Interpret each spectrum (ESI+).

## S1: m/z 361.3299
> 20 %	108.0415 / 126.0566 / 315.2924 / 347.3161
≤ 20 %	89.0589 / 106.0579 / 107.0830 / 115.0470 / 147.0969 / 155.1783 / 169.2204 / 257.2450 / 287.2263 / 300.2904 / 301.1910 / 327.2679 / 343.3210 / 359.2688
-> By mass alone: 155.1783 C11H23+, 89.0589 C4H9O2+. Observed at 31.8 min.

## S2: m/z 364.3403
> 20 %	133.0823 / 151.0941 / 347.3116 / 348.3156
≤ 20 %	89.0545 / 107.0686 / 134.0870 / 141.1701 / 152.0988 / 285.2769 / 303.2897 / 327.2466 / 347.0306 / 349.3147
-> Precursor loses NH3 to 347.3116. By mass alone: 107.0686 C4H11O3+. Observed at 30.8 min.

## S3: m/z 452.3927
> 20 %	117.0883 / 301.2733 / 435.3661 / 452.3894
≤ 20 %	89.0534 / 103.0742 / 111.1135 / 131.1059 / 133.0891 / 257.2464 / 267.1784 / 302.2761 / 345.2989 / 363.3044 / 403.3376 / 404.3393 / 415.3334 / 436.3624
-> Precursor loses NH3 to 435.3661. Observed at 31.1 min.

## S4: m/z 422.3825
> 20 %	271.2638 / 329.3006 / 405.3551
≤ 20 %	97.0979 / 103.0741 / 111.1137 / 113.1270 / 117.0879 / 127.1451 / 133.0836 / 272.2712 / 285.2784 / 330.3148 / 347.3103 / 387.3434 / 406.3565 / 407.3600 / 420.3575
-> Precursor loses NH3 to 405.3551, H2O + NH3 to 387.3434. Observed at 31.7 min.

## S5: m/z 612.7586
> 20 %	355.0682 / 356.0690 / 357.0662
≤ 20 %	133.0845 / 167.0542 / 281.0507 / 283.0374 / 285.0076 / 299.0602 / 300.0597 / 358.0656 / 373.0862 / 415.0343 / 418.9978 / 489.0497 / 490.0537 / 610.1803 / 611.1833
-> Likely siloxane background ion. Observed at 30.7 min.

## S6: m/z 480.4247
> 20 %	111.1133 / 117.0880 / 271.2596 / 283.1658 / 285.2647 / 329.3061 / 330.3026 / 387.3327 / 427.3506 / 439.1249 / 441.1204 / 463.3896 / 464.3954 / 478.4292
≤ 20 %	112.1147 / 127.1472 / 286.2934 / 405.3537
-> By mass alone: 127.1472 C9H19+. Observed at 32.6 min.

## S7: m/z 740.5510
> 20 %	309.2775 [C20H37O2+] / 310.2799 / 723.5187 [C38H75O12+ loss of NH3] / 740.5452 [C38H78NO12+ (precursor)]
≤ 20 %	109.0974 / 297.2781 / 311.2865 / 353.2151 / 353.3036 / 441.3546 / 724.5291 / 725.5195
-> C38H78NO12+; most likely C38H74O12 as [M+NH4]+. No structure assigned. Observed at 31.3 min.
Candidates for C38H74O12 [M+NH4]+, with the chance of each: CCCCCCCCC=CCCCCCCCC(=O)OCCOCCOCCOCCOCCOCCOCCOCCOCCOCCO (in silico) 0.22; something else 0.78

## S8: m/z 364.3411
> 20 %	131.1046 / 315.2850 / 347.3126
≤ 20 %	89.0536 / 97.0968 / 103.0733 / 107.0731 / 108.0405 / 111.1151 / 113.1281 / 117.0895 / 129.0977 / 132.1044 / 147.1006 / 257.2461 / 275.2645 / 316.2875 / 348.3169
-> Precursor loses NH3 to 347.3126. By mass alone: 111.1151 C8H15+. Observed at 31.7 min.

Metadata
Species: Bacteria (unidentified marine isolate)
MS platform: micrOTOF-Q II
Study design: Marine bacteria isolates were grown in A1 liquid medium and extracted with ethyl acetate for molecular networking. Isolates are annotated with insecticidal and cytotoxic activity and origin.
Medium: A1 liquid medium
Material: bacterial culture extract
Method: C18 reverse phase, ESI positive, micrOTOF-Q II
Extract: ethyl acetate
Insecticidal activity class: C
Dataset: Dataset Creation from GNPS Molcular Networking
Tags: Marine, Bacteria
